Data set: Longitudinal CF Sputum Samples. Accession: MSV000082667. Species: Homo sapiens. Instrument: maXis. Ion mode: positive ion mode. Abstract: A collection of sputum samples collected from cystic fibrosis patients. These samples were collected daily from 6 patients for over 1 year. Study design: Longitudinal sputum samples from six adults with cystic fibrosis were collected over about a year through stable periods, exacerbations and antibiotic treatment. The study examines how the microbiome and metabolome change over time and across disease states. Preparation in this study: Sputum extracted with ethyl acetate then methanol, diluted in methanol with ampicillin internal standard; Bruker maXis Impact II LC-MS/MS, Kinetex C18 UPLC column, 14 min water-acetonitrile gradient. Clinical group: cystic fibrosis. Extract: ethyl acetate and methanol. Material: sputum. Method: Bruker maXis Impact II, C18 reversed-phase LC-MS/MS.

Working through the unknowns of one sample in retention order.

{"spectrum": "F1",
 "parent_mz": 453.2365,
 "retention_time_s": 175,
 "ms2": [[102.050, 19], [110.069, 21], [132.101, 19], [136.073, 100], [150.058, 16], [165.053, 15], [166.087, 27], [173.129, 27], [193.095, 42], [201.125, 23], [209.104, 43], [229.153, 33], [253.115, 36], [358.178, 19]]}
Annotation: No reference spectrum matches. Formula: undetermined. By mass alone: 132.101 C6H14NO2+.

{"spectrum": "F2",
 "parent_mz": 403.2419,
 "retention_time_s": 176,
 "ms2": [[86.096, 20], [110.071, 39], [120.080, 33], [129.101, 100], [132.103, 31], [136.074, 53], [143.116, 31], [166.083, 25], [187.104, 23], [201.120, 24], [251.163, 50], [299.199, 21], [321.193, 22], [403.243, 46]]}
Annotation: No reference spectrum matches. Formula: undetermined. By mass alone: 120.080 C8H10N+, 86.096 C5H12N+.

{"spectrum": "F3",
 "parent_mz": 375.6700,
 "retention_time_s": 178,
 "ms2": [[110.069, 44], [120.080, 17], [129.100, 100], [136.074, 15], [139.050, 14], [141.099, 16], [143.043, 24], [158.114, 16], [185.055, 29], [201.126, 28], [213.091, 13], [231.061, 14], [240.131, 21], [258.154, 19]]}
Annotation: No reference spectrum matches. Formula: undetermined. By mass alone: 143.043 C5H7N2O3+, 120.080 C8H10N+.

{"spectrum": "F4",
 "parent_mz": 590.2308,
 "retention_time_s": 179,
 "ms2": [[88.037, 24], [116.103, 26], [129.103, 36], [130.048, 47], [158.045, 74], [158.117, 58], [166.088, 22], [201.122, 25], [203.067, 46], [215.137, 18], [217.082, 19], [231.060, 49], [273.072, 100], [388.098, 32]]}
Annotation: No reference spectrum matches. Formula: undetermined. By mass alone: 158.117 C8H16NO2+.

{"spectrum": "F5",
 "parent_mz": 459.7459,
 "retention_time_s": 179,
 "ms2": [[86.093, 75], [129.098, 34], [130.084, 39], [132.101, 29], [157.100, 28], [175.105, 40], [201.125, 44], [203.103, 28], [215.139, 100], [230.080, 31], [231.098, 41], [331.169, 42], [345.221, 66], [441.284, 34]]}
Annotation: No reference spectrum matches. Formula: undetermined. By mass alone: 157.100 C12H13+.

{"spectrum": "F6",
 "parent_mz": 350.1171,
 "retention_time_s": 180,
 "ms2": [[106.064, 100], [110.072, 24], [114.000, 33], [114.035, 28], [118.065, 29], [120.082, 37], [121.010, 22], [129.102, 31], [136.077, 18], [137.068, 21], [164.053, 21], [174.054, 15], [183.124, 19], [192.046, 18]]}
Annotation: Peaks explained: 129.102 C6H13N2O+, 118.065 C8H8N+, 114.000 C4H4NOS+, 106.064 C7H8N+. Tentatively Ampicillin, CC1(C)SC2C(NC(=O)C(N)c3ccccc3)C(=O)N2C1C(=O)O or a related isomer (C16H19N3O4S, [M+H]+). Likely class: Lactams.
Candidates for C16H19N3O4S [M+H]+, with the chance of each: Ampicillin, CC1(C)SC2C(NC(=O)C(N)c3ccccc3)C(=O)N2C1C(=O)O: 0.58; something else: 0.42

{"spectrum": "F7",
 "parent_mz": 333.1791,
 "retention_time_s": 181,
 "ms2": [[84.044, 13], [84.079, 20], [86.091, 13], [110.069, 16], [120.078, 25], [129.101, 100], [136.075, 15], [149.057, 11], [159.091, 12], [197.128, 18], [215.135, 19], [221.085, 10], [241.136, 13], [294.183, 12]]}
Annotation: Ion formula probably C16H26N2NaO4+. A better scan would help confirm this.

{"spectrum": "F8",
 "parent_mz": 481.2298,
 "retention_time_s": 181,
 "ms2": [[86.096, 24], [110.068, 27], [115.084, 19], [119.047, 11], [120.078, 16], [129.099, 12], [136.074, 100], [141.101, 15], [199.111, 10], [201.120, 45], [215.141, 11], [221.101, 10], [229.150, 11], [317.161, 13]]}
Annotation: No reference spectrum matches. Formula: undetermined. By mass alone: 86.096 C5H12N+.

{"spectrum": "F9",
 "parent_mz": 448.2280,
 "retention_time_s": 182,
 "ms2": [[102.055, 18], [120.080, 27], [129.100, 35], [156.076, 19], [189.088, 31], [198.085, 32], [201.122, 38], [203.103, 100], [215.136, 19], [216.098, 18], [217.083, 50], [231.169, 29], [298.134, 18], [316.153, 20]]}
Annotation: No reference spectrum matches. Formula: undetermined. By mass alone: 120.080 C8H10N+, 102.055 C4H8NO2+.

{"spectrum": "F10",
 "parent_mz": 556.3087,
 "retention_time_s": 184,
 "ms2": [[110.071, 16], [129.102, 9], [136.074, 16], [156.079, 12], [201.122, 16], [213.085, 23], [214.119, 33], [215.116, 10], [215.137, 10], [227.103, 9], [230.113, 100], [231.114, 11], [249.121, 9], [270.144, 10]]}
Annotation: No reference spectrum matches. Formula: undetermined. By mass alone: 156.079 C11H10N+, 129.102 C6H13N2O+.

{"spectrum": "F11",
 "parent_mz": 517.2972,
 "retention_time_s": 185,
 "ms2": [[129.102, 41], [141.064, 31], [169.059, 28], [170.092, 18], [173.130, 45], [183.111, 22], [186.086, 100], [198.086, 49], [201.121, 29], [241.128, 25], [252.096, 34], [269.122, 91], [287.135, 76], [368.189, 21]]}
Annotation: C22H41N6O8+; most likely C22H40N6O8 as [M+H]+. No structure assigned. A better scan would help confirm this.

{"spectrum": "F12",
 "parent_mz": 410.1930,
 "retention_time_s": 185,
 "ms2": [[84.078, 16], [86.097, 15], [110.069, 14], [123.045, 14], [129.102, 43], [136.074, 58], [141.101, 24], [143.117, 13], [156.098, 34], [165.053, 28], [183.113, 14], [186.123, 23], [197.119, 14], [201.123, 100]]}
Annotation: Fragments: 201.123 C9H17N2O3+, 136.074 C8H10NO+, 129.102 C6H13N2O+. Tentatively Leu-Asp-Tyr, CC(C)CC(N)C(=O)NC(CC(=O)O)C(=O)NC(Cc1ccc(O)cc1)C(=O)O or a related isomer (C19H27N3O7, [M+H]+). Likely class: Polypeptides.

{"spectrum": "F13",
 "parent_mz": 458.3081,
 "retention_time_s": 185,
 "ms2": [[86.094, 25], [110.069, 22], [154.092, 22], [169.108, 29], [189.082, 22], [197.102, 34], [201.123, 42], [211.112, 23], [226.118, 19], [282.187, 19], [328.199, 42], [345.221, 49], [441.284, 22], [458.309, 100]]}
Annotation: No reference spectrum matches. Formula: undetermined.

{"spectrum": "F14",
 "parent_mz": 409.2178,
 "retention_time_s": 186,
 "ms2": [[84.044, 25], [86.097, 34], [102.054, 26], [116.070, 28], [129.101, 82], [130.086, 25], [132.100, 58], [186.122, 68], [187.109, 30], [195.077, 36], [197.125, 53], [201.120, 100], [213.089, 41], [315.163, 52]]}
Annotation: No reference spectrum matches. Formula: undetermined. By mass alone: 130.086 C6H12NO2+, 129.101 C6H13N2O+, 116.070 C5H10NO2+, 102.054 C4H8NO2+, 84.044 C4H6NO+.

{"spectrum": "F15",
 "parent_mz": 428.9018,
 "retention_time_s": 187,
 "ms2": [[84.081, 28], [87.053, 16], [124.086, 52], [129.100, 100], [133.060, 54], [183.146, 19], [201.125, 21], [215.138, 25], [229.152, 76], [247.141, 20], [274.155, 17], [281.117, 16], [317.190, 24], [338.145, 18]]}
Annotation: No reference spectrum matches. Formula: undetermined. By mass alone: 124.086 C6H10N3+, 84.081 C5H10N+.

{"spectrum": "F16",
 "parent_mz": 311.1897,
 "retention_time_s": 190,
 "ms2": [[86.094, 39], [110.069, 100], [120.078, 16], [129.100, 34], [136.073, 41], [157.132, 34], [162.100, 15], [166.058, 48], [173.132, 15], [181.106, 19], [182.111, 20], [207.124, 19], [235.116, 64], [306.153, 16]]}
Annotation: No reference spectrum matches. Formula: undetermined. By mass alone: 162.100 C9H12N3+.

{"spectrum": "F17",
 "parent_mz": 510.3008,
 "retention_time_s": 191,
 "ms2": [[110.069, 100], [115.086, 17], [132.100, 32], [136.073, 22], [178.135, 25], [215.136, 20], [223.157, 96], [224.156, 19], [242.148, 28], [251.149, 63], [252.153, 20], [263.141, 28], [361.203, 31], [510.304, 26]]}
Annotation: C23H40N7O6+; most likely C23H39N7O6 as [M+H]+. No structure assigned. A better scan would help confirm this.

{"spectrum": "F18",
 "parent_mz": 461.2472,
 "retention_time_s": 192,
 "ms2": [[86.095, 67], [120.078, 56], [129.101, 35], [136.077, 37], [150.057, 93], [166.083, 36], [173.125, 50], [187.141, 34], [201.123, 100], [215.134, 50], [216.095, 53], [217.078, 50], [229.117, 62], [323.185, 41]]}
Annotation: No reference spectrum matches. Formula: undetermined. By mass alone: 129.101 C6H13N2O+, 86.095 C5H12N+.

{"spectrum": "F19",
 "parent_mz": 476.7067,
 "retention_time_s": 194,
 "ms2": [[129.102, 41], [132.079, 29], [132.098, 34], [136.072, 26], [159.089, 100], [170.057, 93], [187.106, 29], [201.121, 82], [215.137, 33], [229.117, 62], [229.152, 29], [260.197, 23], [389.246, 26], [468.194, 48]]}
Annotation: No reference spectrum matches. Formula: undetermined. By mass alone: 132.079 C9H10N+, 129.102 C6H13N2O+.

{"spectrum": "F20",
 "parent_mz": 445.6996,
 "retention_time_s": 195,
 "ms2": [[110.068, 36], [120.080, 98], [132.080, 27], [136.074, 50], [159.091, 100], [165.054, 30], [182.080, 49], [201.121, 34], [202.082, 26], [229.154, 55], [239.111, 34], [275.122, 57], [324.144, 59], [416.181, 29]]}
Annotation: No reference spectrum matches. Formula: undetermined. By mass alone: 132.080 C9H10N+, 120.080 C8H10N+.

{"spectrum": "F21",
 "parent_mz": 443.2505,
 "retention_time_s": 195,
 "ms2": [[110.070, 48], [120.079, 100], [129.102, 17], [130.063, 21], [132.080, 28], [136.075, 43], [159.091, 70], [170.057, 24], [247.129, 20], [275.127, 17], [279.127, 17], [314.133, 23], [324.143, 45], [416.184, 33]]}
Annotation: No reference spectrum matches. Formula: undetermined. By mass alone: 159.091 C10H11N2+, 132.080 C9H10N+, 129.102 C6H13N2O+, 110.070 C5H8N3+.

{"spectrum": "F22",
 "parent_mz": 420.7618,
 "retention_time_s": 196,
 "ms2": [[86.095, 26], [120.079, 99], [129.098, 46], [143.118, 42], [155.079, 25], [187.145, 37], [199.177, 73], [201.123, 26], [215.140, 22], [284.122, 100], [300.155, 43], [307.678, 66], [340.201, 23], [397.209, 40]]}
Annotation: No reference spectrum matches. Formula: undetermined. By mass alone: 143.118 C7H15N2O+, 86.095 C5H12N+.

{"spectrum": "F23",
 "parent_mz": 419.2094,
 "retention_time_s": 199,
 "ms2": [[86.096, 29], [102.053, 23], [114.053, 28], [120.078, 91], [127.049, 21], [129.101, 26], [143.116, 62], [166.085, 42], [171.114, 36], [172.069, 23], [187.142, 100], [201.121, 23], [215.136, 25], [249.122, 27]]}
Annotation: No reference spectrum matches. Formula: undetermined. By mass alone: 127.049 C5H7N2O2+, 86.096 C5H12N+.

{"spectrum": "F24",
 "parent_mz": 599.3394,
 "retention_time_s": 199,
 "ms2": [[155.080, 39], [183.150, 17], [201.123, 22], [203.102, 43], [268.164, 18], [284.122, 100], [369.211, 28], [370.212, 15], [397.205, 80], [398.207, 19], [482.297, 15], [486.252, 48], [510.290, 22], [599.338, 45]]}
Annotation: Fragments: 486.252 C21H36N5O8+, 397.205 C18H29N4O6+, 284.122 C12H18N3O5+. Ion formula probably C27H47N6O9+.

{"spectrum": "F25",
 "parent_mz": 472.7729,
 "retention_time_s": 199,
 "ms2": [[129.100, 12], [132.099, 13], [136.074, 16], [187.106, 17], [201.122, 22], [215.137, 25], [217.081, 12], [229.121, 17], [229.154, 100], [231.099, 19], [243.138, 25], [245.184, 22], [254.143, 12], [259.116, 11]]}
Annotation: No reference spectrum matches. Formula: undetermined.

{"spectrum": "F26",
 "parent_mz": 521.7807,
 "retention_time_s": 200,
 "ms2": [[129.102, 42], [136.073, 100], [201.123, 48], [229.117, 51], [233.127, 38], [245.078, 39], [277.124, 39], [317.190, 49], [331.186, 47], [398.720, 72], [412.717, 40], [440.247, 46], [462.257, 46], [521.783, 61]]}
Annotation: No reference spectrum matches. Formula: undetermined.

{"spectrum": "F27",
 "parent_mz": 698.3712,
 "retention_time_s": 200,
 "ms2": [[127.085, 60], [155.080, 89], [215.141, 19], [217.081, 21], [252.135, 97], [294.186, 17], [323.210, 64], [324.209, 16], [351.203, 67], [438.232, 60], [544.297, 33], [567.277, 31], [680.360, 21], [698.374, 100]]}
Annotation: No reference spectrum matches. Formula: undetermined.

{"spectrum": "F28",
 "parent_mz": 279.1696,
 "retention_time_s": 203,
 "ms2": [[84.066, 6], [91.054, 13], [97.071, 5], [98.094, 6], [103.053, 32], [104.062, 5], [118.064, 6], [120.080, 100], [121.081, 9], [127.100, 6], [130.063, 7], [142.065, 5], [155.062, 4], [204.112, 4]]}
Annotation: Tentatively Phenylalanylisoleucine, CCC(C)C(NC(=O)C(N)Cc1ccccc1)C(=O)O or a related isomer (C15H22N2O3, [M+H]+). Likely class: Carboxylic acids and derivatives. A better scan would help confirm this.
Candidates for C15H22N2O3 [M+H]+, with the chance of each: H-Phe-Leu-OH, CC(C)CC(NC(=O)C(N)Cc1ccccc1)C(=O)O: 0.09; Phenylalanylisoleucine, CCC(C)C(NC(=O)C(N)Cc1ccccc1)C(=O)O: 0.04; something else: 0.87

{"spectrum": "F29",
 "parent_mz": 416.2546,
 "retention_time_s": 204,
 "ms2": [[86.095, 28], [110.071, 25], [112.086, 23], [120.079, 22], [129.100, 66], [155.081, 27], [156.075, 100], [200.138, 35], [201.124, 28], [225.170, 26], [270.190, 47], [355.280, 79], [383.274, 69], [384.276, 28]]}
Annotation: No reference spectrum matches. Formula: undetermined. By mass alone: 156.075 C6H10N3O2+, 120.079 C8H10N+, 112.086 C5H10N3+, 86.095 C5H12N+.
